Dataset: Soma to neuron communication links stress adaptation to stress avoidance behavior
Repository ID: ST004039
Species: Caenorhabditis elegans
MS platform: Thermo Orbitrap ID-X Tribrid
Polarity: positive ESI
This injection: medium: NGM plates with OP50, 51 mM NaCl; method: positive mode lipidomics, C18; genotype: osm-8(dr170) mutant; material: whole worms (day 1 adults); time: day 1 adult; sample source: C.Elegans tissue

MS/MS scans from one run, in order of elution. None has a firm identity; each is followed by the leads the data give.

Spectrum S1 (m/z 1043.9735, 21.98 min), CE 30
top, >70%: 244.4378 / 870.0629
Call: Best ion formula, uncertain: C67H128NO6+. What was isolated is the M+1 isotope of that ion.

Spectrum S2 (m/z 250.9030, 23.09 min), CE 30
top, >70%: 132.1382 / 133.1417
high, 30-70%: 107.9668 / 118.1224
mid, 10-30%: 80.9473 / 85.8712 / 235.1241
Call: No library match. No formula scored well. The spectrum may be mixed.

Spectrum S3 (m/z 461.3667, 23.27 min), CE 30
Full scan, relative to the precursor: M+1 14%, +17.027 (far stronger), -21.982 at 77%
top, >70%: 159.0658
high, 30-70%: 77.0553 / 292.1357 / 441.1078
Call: The ion is C25H50NO6+. What was isolated is the M+1 isotope of that ion.

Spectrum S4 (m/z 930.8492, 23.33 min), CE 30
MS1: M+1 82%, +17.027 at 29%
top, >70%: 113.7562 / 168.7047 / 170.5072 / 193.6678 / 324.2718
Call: Best ion formula, uncertain: C59H112NO6+. A better scan would help confirm this. Some main peaks are unassigned, so the spectrum may be mixed.

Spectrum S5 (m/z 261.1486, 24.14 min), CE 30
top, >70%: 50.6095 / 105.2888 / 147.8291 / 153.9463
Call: Best ion formula, uncertain: C16H21O3+. Another ion of the same compound would help confirm this. Some main peaks are unassigned, so the spectrum may be mixed. The spectrum may be mixed.

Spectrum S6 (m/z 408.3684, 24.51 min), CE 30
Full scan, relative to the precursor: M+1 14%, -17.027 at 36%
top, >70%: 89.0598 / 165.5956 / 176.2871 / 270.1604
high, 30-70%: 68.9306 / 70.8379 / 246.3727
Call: Best ion formula, uncertain: C22H50NO5+. A better scan would help confirm this. Some main peaks are unassigned, so the spectrum may be mixed.

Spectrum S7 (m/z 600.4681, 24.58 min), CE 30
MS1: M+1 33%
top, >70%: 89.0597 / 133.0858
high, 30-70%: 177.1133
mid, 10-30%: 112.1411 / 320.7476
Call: [M+NH4]+ of C30H62O10; probably Polidocanol, CCCCCCCCCCCCOCCOCCOCCOCCOCCOCCOCCOCCOCCO or a near isomer.
Peak formulas, by exact mass: 89.0597: C4H9O2+; 133.0858: C6H13O3+
Possible structures for C30H62O10 [M+NH4]+ (probability): Polidocanol, CCCCCCCCCCCCOCCOCCOCCOCCOCCOCCOCCOCCOCCO 0.82; other 0.18

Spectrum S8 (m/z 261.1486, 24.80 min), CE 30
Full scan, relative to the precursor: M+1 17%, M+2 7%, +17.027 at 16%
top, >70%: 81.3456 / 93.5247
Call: The ion is C16H21O3+. Another ion of the same compound would help confirm this. Some main peaks are unassigned, so the spectrum may be mixed.

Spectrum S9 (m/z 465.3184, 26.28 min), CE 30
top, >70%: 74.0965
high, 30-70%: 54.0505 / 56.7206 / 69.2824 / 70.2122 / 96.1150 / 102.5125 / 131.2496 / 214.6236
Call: Best ion formula, uncertain: C25H46NaO6+. Another ion of the same compound would help confirm this. Some main peaks are unassigned, so the spectrum may be mixed. The spectrum may be mixed.

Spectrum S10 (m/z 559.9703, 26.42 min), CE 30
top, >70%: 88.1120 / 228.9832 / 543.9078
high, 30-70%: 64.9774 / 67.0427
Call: Reads as inorganic or metal-containing ion. The spectrum may be mixed.

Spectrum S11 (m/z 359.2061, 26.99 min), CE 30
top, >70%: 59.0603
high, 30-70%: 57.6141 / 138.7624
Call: Best ion formula, uncertain: C18H31O7+. Another ion of the same compound would help confirm this. Some main peaks are unassigned, so the spectrum may be mixed. The spectrum may be mixed.

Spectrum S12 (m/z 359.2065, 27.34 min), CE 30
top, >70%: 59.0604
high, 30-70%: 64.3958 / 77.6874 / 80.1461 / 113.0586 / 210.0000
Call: Best ion formula, uncertain: C18H31O7+. Another ion of the same compound would help confirm this. Some main peaks are unassigned, so the spectrum may be mixed. The spectrum may be mixed.

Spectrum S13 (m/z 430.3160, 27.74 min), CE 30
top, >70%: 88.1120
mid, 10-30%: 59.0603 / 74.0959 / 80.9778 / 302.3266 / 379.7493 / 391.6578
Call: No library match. No formula scored well. Small ions: 88.1120 C5H14N+, 74.0959 C4H12N+, 59.0603 C2H7N2+. The spectrum may be mixed.

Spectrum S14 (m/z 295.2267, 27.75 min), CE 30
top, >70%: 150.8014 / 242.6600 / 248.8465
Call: Best ion formula, uncertain: C18H31O3+. Another ion of the same compound would help confirm this. The spectrum may be mixed.

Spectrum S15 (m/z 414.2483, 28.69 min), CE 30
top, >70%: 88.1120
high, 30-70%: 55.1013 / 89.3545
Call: Best ion formula, uncertain: C21H36NO7+. Another ion of the same compound would help confirm this. The spectrum may be mixed.
Peak formulas, by exact mass: 88.1120: C5H14N+

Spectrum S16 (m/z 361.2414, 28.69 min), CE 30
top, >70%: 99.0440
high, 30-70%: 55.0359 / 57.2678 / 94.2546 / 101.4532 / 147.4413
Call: Best ion formula, uncertain: C18H34NO6+. What was isolated is the M+1 isotope of that ion. The spectrum may be mixed.
